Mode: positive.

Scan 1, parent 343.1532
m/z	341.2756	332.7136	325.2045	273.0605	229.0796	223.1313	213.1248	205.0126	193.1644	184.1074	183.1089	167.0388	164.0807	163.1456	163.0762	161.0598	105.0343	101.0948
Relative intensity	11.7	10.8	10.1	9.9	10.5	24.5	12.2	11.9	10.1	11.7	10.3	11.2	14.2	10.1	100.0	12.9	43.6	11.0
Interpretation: [M+H]+ of C20H22O5; probably Di(propylene glycol) dibenzoate, CC(COCC(C)OC(=O)c1ccccc1)OC(=O)c1ccccc1 or a near isomer. RT 249 s.
Ranked candidates for C20H22O5 [M+H]+: Di(propylene glycol) dibenzoate, CC(COCC(C)OC(=O)c1ccccc1)OC(=O)c1ccccc1 (43%); 3-(3-benzoyloxypropoxy)propyl benzoate, O=C(OCCCOCCCOC(=O)c1ccccc1)c1ccccc1 (7%); 2-(2-benzoyloxypropoxy)propyl benzoate, CC(COC(=O)c1ccccc1)OCC(C)OC(=O)c1ccccc1 (6%); something else (44%)
Peak formulas, by exact mass: 101.0948 C6H13O+; 105.0343 C7H5O+; 161.0598 C10H9O2+; 163.0762 C10H11O2+; 223.1313 C13H19O3+

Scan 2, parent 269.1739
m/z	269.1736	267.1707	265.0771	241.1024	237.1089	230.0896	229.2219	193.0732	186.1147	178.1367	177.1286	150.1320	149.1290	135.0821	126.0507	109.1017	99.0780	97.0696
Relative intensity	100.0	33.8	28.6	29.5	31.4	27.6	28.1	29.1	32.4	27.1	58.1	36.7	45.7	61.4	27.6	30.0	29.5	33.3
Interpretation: Composition C15H25O4+; not identified further. A better scan would help confirm this. Some main peaks are unassigned, so the spectrum may be mixed. RT 240 s.

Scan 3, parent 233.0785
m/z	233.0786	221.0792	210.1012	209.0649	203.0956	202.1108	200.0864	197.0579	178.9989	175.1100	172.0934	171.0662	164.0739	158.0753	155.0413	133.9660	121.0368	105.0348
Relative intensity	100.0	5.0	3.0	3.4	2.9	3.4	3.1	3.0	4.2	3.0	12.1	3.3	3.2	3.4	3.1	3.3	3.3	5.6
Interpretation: Best ion formula, uncertain: C11H14NaO4+. This ion alone may not settle the call. RT 237 s.

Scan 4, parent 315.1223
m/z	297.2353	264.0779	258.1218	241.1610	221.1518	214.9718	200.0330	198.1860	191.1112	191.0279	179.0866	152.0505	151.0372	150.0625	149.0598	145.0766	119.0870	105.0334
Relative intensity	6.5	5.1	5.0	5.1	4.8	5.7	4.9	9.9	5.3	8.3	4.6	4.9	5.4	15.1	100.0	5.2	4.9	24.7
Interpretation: Tentatively Diethylene glycol dibenzoate, O=C(OCCOCCOC(=O)c1ccccc1)c1ccccc1 or a related isomer (C18H18O5, [M+H]+). RT 242 s.
Ranked candidates for C18H18O5 [M+H]+: Diethylene glycol dibenzoate, O=C(OCCOCCOC(=O)c1ccccc1)c1ccccc1 (43%); something else (57%)
Peak formulas, by exact mass: 105.0334 C7H5O+; 119.0870 C9H11+; 149.0598 C9H9O2+; 179.0866 C14H11+

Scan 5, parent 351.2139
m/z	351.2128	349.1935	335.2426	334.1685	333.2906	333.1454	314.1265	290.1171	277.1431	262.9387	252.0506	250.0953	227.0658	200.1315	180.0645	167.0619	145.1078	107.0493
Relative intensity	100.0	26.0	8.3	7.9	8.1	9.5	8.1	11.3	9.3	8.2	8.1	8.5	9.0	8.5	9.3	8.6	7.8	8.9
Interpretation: Best ion formula, uncertain: C18H32NaO5+. This ion alone may not settle the call. RT 239 s.

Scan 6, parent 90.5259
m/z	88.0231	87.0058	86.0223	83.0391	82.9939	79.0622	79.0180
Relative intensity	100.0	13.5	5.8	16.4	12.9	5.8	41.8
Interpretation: Formula: undetermined. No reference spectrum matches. RT 240 s.

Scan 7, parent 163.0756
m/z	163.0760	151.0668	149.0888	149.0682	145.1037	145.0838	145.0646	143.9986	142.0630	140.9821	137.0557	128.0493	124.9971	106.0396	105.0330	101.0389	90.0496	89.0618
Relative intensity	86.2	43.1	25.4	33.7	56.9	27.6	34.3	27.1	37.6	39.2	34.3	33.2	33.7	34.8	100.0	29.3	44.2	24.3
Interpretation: C10H11O2+; most likely C10H10O2 as [M+H]+. No structure assigned. Some main peaks are unassigned, so the spectrum may be mixed. RT 240 s.

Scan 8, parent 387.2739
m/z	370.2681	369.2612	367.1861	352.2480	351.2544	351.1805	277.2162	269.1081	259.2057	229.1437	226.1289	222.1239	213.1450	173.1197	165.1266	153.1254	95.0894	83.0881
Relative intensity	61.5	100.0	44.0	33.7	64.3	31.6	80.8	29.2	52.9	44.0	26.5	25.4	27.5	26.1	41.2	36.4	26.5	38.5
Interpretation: Neutral losses: H2O to 369.2612, 2 H2O to 351.2544. Formula: undetermined. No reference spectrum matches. RT 245 s.

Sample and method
Organism or sample type: Homo sapiens
MS platform: maXis (Bruker Daltonics maXis series)
Preparation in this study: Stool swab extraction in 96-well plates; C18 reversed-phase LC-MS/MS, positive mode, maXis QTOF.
This injection: material: human stool
Dataset: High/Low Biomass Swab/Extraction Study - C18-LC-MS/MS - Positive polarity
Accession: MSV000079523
